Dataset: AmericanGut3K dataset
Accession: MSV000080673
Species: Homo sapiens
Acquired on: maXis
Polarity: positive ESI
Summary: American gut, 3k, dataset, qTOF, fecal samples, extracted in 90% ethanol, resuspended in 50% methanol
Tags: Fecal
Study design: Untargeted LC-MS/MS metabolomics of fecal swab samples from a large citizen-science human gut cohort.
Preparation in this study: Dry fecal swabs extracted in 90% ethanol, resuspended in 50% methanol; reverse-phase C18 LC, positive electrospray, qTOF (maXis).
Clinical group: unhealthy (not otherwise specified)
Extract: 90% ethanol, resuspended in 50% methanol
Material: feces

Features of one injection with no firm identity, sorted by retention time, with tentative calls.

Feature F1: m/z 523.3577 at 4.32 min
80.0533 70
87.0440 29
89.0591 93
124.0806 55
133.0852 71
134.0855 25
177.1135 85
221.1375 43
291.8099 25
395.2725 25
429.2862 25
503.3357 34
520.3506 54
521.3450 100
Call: Low-mass fragments fit 133.0852 C6H13O3+, 89.0591 C4H9O2+, 87.0440 C4H7O2+. No confident formula. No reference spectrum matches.

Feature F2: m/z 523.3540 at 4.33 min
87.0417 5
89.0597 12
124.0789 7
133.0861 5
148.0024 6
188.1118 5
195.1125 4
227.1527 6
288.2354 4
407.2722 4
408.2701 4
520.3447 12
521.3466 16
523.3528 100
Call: Low-mass fragments fit 89.0597 C4H9O2+. No confident formula. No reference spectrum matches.

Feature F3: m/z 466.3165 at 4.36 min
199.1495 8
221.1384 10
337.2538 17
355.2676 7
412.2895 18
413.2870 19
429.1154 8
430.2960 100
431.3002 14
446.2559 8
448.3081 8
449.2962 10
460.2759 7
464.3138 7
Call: The ion is C26H44NO6+.

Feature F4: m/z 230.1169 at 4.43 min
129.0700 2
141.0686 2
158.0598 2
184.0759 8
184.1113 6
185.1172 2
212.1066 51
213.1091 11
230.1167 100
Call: Likely formula C14H15NO2 ([M+H]+, ion C14H16NO2+). This scan alone may not settle the call.
Peaks: m/z 230.1167 C14H16NO2+ precursor; m/z 212.1066 C14H14NO+ (H2O lost); m/z 184.1113 C13H14N+ (CH2O2 lost); m/z 158.0598 C10H8NO+ (C4H8O lost); m/z 141.0686 C11H9+ (C3H7NO2 lost)

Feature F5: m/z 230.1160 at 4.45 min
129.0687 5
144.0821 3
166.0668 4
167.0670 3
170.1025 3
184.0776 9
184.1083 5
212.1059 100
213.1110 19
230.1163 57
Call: Likely formula C14H15NO2 ([M+H]+, ion C14H16NO2+). This scan alone may not settle the call.
Peaks: m/z 230.1163 C14H16NO2+ precursor; m/z 212.1059 C14H14NO+ (H2O lost); m/z 129.0687 C10H9+ (C4H7NO2 lost)

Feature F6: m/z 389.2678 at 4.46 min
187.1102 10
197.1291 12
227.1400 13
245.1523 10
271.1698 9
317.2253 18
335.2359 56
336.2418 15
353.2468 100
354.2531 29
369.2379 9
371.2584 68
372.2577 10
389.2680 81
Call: [M+H-H2O]+ of C24H38O5; best candidate, uncertain: 7-Ketodeoxycholic acid, CC(CCC(=O)O)C1CCC2C3C(=O)CC4CC(O)CCC4(C)C3CC(O)C12C. Likely class: Steroids and steroid derivatives.
Structure candidates, most likely first: 0.69 7-Ketodeoxycholic acid, CC(CCC(=O)O)C1CCC2C3C(=O)CC4CC(O)CCC4(C)C3CC(O)C12C as [M+H-H2O]+; 0.04 CC(CCC(=O)O)C1CCC2C3=CCC4CC(O)CCC4(C)C3=CC(O)C21C as [M+H]+; 0.27 other
Peaks: m/z 389.2680 C24H37O4+ precursor; m/z 354.2531 C24H34O2+•; m/z 353.2468 C24H33O2+ (2 H2O lost); m/z 335.2359 C24H31O+ (3 H2O lost); m/z 317.2253 C24H29+ (H8O4 lost); m/z 245.1523 C16H21O2+ (C8H16O2 lost); m/z 187.1102 C13H15O+

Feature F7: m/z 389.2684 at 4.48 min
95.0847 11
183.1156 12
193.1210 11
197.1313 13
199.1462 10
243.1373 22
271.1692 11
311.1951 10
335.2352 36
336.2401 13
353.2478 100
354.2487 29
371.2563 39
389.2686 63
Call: Mass differences fit H2O to 371.2563, 3 H2O to 335.2352. Low-mass fragments fit 95.0847 C7H11+. No confident formula. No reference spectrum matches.

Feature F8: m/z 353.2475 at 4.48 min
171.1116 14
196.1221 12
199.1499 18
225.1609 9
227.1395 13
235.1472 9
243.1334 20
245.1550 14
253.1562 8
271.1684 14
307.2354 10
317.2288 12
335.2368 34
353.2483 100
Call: No confident formula. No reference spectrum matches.

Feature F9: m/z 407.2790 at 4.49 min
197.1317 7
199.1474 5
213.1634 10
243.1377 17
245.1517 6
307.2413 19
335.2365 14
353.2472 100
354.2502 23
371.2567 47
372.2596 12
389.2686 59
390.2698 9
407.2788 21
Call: The ion is C24H39O5+. This scan alone may not settle the call.

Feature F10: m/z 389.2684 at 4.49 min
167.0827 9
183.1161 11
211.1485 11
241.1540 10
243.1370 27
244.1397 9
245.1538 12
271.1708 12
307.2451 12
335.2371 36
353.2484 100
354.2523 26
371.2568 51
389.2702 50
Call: The ion is C24H37O4+. This scan alone may not settle the call.

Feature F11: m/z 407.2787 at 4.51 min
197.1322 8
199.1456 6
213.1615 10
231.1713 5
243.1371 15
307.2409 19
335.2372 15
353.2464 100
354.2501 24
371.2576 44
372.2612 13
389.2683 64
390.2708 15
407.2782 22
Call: The ion is C24H39O5+. This scan alone may not settle the call.

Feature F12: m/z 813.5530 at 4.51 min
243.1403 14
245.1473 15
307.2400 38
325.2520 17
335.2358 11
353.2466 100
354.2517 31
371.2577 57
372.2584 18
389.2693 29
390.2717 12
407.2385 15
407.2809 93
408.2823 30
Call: The ion is C48H77O10+.

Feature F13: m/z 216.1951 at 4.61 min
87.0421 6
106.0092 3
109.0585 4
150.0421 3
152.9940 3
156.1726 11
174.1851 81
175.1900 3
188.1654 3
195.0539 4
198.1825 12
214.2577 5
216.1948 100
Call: The ion is C12H26NO2+. This scan alone may not settle the call.

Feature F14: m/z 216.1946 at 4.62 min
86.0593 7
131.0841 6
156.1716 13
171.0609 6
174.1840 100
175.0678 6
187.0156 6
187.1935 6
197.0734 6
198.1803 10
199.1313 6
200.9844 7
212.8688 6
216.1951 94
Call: Likely formula C12H25NO2 ([M+H]+, ion C12H26NO2+). This scan alone may not settle the call.
Structure candidates for C12H25NO2 [M+H]+, most likely first: 0.13 CC(=O)NCCCCCCCCCCO (in silico); 0.04 CCCCCCCCN(CCO)C(C)=O (in silico); 0.83 other
Peaks: m/z 216.1951 C12H26NO2+ precursor; m/z 174.1840 C10H24NO+ (C2H2O lost); m/z 86.0593 C4H8NO+ (C8H18O lost)

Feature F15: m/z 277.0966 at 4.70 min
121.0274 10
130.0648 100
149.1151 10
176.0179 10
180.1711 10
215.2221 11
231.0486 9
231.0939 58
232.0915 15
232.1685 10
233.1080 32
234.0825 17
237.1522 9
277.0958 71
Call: Likely formula C17H12N2O2 ([M+H]+, ion C17H13N2O2+).
